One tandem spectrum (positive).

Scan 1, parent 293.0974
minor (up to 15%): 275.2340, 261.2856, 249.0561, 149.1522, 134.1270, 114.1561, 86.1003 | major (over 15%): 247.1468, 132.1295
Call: Best ion formula, uncertain: C10H17N2O8+. Another ion of the same compound would help confirm this. Much of the strong signal is not assigned to this ion. Elutes at 300 s.

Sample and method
Acquired on: LTQ Orbitrap Velos (Thermo Scientific)
Preparation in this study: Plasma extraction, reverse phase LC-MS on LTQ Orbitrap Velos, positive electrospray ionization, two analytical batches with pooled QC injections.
Run details: run type: pooled QC
Data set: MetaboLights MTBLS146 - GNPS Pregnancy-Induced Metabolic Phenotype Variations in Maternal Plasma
Keywords: Homo sapiens
